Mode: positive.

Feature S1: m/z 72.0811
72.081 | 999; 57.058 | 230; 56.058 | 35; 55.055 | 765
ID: Ion formula probably C4H10N+. Retention 50 s.
Assigned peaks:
  72.081 = precursor
  55.055 = C4H7+ (NH3 lost)

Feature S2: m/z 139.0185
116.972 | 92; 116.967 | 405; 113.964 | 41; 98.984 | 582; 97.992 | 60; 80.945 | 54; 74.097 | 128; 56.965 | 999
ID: Probably not a sample metabolite as such: calcium adduct ion, CaC4H7N2O+. Retention 60 s.

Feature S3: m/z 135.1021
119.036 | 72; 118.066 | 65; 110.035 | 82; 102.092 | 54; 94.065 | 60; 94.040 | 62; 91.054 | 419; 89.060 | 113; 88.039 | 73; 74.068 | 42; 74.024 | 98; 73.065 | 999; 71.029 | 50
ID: Ion formula probably C6H15O3+. This spectrum alone may not be enough to confirm it. Retention 48 s.
Ranked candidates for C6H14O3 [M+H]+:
  2-(2-Ethoxyethoxy)ethanol, CCOCCOCCO (0.47)
  something else (0.53)
Assigned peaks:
  89.060 = C4H9O2+ (C2H6O lost)
  73.065 = C4H9O+ (C2H6O2 lost)

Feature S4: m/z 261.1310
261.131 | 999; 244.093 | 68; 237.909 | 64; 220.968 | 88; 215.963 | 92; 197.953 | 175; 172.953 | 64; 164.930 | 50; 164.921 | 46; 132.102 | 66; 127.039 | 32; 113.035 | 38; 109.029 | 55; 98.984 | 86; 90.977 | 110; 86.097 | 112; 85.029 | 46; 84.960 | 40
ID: Low-mass fragments fit 132.102 C6H14NO2+, 113.035 C4H5N2O2+, 86.097 C5H12N+. No formula scored well. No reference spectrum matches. Retention 55 s.

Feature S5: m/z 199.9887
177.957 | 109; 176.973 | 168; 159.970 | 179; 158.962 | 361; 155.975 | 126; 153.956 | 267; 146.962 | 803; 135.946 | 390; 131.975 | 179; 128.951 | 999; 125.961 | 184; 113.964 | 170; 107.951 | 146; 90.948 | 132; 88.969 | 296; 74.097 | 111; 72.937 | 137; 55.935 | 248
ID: Likely inorganic or metal-containing ion. Retention 53 s.

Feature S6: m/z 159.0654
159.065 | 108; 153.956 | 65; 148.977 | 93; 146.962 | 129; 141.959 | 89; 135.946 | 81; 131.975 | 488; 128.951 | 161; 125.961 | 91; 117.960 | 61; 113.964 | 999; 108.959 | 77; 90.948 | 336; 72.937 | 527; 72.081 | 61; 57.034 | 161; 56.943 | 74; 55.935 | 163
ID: The ion is C7H11O4+. Possibly formed in the source. Some main peaks are unassigned, so the spectrum may be mixed. Retention 51 s.

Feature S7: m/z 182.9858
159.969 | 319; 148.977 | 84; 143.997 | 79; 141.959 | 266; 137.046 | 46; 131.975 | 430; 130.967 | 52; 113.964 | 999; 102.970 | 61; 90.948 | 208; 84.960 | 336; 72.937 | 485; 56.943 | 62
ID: Likely inorganic or metal-containing ion. Retention 51 s.

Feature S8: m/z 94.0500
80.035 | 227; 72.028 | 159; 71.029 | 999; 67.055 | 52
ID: Ion formula probably C2H8NO3+. Another ion of the same compound would help confirm this. Some main peaks are unassigned, so the spectrum may be mixed. Retention 49 s.

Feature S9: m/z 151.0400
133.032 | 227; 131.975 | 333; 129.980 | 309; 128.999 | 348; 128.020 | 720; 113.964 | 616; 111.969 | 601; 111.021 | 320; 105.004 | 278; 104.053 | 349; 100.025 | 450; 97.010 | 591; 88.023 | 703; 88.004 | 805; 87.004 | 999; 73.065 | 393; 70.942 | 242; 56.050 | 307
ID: Low-mass fragments fit 73.065 C4H9O+. No formula scored well. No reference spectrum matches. Retention 46 s.

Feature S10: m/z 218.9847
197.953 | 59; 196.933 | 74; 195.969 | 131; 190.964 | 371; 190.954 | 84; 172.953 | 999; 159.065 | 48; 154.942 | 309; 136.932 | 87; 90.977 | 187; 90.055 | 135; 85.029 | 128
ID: Likely inorganic or metal-containing ion. Retention 52 s.

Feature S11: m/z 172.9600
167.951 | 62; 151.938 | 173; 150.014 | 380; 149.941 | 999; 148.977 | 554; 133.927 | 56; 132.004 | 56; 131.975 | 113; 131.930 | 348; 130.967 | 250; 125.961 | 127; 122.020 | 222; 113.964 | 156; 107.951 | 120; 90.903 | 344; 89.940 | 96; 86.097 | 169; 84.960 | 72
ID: Likely inorganic or metal-containing ion. Retention 56 s.

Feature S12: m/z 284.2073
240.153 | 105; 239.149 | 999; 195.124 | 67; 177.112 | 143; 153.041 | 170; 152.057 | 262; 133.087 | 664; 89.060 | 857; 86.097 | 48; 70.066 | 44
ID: Ion formula probably C12H30NO6+. Retention 57 s.
Ranked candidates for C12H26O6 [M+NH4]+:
  3,6,9,12,15-Pentaoxaheptadecan-1-ol, CCOCCOCCOCCOCCOCCO (0.26)
  something else (0.74)
Assigned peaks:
  239.149 = C10H23O6+ (C2H7N lost)
  133.087 = C6H13O3+ (C6H17NO3 lost)
  89.060 = C4H9O2+ (C8H21NO4 lost)

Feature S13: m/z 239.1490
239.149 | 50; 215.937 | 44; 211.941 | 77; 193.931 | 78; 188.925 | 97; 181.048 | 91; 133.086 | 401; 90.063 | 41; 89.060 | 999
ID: Tentatively pentaethylene glycol, OCCOCCOCCOCCOCCO (C10H22O6, [M+H]+). Likely class: Organooxygen compounds. Retention 54 s.
Ranked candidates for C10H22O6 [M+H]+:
  pentaethylene glycol, OCCOCCOCCOCCOCCO (0.53)
  something else (0.47)
Assigned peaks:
  239.149 = precursor
  133.086 = C6H13O3+ (C4H10O3 lost)
  89.060 = C4H9O2+ (C6H14O4 lost)

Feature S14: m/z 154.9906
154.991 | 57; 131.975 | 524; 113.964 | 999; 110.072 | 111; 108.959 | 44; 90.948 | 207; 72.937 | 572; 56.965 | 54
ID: Likely inorganic or metal-containing ion. Retention 47 s.

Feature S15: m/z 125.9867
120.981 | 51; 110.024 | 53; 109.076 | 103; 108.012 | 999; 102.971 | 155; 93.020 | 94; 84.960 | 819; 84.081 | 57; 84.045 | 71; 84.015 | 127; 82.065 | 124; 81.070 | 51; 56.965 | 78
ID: No formula scored well. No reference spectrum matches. Retention 46 s.

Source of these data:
Source: Mus musculus
MS platform: Q Exactive
Study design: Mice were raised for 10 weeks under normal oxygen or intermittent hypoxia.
Material: pulmonary artery
Dataset: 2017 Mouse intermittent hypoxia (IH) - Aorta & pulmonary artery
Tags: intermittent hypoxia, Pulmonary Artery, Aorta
